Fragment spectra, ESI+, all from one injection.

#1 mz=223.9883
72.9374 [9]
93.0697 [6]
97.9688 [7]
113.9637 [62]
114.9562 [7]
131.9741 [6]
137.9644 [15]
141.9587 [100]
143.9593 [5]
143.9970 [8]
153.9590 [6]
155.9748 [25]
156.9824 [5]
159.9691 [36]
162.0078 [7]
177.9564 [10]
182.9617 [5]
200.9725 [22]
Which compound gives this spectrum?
Likely inorganic or metal-containing ion. Elutes at 4.1 min.

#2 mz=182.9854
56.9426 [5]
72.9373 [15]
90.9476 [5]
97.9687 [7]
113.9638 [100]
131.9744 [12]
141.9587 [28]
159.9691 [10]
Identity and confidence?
Likely inorganic or metal-containing ion. Elutes at 4.2 min.

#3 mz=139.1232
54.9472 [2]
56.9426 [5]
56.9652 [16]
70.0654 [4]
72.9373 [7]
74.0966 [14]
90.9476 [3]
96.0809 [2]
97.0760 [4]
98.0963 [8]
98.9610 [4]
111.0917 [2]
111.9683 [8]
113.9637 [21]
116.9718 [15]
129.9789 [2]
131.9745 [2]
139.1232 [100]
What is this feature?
Ion formula probably C8H15N2+. The call may need more than this one scan. Elutes at 4.2 min.

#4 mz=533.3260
81.0700 [6] = C6H9+
84.0443 [14] = C4H6NO+
88.0392 [18] = C3H6NO2+
91.8912 [6]
109.1012 [6] = C8H13+
119.0856 [6] = C9H11+
126.0220 [23] = C2H8NO3S+
130.0500 [100] = C5H8NO3+
131.0533 [5]
162.0219 [6] = C5H8NO3S+
199.1477 [6] = C15H19+
209.1323 [8]
227.1424 [6] = C16H19O+
319.2410 [11] = C16H35N2O2S+
337.2524 [15]
462.2680 [11] = C26H40NO4S+ loss of H9NO3
463.2708 [10]
480.2769 [8] = C26H42NO5S+ loss of 2 H2O + NH3
Annotation?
Ion formula probably C26H49N2O7S+. Elutes at 4.0 min.

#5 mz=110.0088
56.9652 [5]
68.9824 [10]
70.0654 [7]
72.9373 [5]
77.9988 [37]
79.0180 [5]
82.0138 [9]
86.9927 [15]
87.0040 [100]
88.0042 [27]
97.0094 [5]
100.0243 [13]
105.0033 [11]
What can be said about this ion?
Probably not a sample metabolite as such: magnesium adduct ion, MgC3H4NO2+. Elutes at 4.1 min.

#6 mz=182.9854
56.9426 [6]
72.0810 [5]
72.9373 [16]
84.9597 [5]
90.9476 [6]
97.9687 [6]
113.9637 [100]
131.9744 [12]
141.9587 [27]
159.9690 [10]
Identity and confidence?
Likely inorganic or metal-containing ion. Elutes at 4.1 min.

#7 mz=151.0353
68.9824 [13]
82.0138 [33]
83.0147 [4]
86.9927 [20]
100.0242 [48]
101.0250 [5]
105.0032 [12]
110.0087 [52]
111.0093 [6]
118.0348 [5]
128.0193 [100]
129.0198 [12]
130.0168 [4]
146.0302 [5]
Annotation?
Probably not a sample metabolite as such: magnesium adduct ion, MgC5H7N2O2+. Elutes at 4.0 min.

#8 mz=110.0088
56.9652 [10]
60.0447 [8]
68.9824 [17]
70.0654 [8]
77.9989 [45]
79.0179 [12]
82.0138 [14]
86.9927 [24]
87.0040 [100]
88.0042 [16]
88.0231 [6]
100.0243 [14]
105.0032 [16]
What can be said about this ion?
Probably not a sample metabolite as such: magnesium adduct ion, MgC3H4NO2+. Elutes at 3.9 min.

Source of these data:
Source: Mus sp.
MS platform: Q Exactive
Preparation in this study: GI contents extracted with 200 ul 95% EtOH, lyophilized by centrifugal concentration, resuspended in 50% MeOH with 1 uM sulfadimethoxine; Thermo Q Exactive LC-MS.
Material: small intestine lumen contents
Title: Mice GI lumen contents
Accession: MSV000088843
